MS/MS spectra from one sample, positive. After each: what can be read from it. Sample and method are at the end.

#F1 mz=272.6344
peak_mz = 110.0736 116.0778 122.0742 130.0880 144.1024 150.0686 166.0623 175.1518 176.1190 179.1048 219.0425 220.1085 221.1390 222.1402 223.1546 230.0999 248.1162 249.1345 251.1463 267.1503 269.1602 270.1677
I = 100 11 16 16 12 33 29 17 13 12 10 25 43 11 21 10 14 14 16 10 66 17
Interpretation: Unassigned. RT = 2.4 min

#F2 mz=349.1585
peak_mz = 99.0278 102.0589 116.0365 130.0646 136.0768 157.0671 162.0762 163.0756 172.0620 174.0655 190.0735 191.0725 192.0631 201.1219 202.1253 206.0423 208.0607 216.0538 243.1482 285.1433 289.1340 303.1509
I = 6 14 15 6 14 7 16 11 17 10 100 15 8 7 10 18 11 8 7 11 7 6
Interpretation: Mass differences fit CH2O2 + H2O to 285.1433. Low-mass fragments fit 136.0768 C8H10NO+. RT = 2.4 min

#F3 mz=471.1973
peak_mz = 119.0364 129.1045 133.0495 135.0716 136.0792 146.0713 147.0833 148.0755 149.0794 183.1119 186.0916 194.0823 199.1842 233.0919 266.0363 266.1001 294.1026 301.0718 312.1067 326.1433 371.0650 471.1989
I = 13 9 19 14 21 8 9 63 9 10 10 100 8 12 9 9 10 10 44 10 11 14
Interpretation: Low-mass fragments fit 146.0713 C8H8N3+. RT = 2.5 min

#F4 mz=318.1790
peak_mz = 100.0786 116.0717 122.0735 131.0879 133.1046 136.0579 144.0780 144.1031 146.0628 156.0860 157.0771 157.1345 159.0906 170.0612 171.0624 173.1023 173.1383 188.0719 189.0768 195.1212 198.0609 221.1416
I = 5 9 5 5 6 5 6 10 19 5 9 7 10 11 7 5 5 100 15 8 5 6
label = - [C5H10NO2+] - - - - [C5H10N3O2+] [C7H14NO2+] - - [C10H9N2+] [C8H17N2O+] - [C11H8NO+] - - - [C11H10NO2+] - - - -
Interpretation: Likely formula C17H23N3O3 ([M+H]+, ion C17H24N3O3+). A better scan would help confirm this. Confidence 0.76. RT = 2.8 min

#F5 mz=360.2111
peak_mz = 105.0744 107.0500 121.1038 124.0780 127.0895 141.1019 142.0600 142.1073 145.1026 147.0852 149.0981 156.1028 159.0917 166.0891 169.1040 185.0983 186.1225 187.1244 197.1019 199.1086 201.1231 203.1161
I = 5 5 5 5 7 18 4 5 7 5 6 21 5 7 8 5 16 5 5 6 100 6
label = - [C7H7O+] - - - [C7H13N2O+] - - [C11H13+] - - [C8H14NO2+] [C10H11N2+] - - [C13H13O+] - - - [C9H15N2O3+] [C9H17N2O3+] -
Interpretation: Tentative composition C16H30N3O6+. A better scan would help confirm this. Confidence 0.78. RT = 3.0 min

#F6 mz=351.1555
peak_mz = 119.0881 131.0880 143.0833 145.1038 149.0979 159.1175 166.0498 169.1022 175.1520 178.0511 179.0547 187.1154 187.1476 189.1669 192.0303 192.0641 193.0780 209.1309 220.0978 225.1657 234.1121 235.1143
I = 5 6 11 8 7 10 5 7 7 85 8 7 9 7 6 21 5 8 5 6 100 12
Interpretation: Low-mass fragments fit 169.1022 C13H13+, 159.1175 C12H15+, 149.0979 C10H13O+. RT = 3.4 min

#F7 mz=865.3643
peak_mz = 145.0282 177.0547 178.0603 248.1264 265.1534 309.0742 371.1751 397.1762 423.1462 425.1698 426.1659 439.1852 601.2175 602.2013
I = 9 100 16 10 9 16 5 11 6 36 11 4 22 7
label = [C9H5O2+] [C10H9O3+] - [C9H18N3O5+] - [C13H13N2O7+] - - - - - - - -
Interpretation: Likely formula C47H52N4O12 ([M+H]+, ion C47H53N4O12+). Confidence 0.89. RT = 3.9 min

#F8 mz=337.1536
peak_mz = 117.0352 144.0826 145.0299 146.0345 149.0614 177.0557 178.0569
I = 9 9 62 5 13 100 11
label = - [C10H10N+] [C9H5O2+] - [C9H9O2+] [C10H9O3+ feruloyl acylium] -
Interpretation: [M+H]+ of C20H20N2O3, probably COc1cc(C=CC(=O)NCCc2c[nH]c3ccccc23)ccc1O. Confidence 0.75. RT = 4.4 min.
Possible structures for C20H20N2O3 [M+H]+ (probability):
- COc1cc(C=CC(=O)NCCc2c[nH]c3ccccc23)ccc1O (0.75)
- not listed (0.25)

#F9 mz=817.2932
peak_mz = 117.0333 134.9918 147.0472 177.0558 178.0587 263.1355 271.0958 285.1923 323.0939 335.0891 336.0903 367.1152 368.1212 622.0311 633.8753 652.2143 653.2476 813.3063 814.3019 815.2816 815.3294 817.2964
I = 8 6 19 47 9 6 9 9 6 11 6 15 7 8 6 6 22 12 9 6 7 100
label = [C8H5O+] [CH4NaO6+] - [C10H9O3+] - - [C14H16NaO4+] - - - - - - - - - - - - - - [precursor]
Interpretation: Tentative composition C44H46N2NaO12+. Another ion of the same compound would help confirm this. Confidence 0.67. RT = 4.5 min

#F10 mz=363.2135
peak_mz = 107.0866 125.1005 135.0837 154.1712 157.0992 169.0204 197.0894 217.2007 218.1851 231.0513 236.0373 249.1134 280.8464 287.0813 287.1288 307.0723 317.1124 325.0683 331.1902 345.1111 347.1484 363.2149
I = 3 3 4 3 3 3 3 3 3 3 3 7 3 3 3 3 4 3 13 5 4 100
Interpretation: Mass differences fit CH4O to 331.1902. Low-mass fragments fit 107.0866 C8H11+. RT = 5.4 min

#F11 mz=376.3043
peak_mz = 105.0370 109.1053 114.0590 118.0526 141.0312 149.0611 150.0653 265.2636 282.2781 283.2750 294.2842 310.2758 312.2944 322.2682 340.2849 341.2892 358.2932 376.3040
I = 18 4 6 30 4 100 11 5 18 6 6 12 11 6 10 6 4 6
label = - - - - - [C9H9O2+] - - - - - [C19H36NO2+] - - [C20H38NO3+] - - [precursor]
Interpretation: Tentative composition C20H42NO5+. Confidence 0.63. RT = 5.6 min

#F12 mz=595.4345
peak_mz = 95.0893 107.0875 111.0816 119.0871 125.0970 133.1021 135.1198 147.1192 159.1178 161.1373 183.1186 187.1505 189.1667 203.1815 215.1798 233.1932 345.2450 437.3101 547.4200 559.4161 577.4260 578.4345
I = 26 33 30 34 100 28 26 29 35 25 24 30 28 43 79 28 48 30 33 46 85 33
label = - - [C7H11O+] [C9H11+] [C8H13O+] [C10H13+] - - [C12H15+] - [C14H15+] - - [C15H23+] [C16H23+] - [C22H33O3+] [C29H41O3+] [C37H55O3+] [C38H55O3+] [C38H57O4+] [C38H58O4+•]
Interpretation: Tentative composition C38H59O5+. Confidence 0.58. RT = 6.7 min

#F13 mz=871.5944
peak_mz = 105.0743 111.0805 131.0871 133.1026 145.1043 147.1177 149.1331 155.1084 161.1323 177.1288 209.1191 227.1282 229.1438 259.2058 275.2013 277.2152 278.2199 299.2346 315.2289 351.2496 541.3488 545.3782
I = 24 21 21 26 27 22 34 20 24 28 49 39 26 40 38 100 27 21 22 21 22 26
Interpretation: Low-mass fragments fit 155.1084 C9H15O2+, 149.1331 C11H17+, 147.1177 C11H15+, 133.1026 C10H13+, 131.0871 C10H11+. RT = 8.7 min

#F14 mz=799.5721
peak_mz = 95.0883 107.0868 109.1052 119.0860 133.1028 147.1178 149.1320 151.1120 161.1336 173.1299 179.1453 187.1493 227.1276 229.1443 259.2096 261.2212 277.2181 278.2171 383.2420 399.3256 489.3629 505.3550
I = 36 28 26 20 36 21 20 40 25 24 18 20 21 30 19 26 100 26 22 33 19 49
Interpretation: Low-mass fragments fit 161.1336 C12H17+, 147.1178 C11H15+, 133.1028 C10H13+, 119.0860 C9H11+, 107.0868 C8H11+. RT = 9.2 min

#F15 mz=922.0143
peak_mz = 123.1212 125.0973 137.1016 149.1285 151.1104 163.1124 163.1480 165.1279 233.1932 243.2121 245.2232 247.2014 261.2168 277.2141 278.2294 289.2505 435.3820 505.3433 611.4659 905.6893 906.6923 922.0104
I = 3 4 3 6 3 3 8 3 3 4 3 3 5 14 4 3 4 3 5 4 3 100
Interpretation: Low-mass fragments fit 149.1285 C6H17N2O2+, 125.0973 C8H13O+. RT = 9.3 min

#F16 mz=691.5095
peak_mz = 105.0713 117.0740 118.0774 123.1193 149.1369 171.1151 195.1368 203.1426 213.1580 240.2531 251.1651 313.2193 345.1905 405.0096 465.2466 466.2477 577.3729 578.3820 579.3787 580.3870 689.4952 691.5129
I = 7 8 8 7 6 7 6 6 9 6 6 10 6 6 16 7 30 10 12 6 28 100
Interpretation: Low-mass fragments fit 105.0713 C8H9+. Tentative formulas, best first: C39H72NaO8+ (score 0.10, explains 60%). RT = 9.9 min

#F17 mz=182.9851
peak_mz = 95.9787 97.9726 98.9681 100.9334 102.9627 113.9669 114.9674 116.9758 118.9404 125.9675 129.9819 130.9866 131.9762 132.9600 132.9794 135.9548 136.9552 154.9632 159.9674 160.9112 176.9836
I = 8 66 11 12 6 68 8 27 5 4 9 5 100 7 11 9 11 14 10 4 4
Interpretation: Likely inorganic or metal-containing ion. Confidence 0.80. RT = 12.8 min

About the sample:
Listed for the study as a whole: Trachymyrmex septentrionalis, Trichoderma sp. JKS1884
Mass spectrometer: maXis
Material: fungus garden
Extract: dichloromethane:methanol 2:1
Treatment: PBS control
Time: day 0
Title: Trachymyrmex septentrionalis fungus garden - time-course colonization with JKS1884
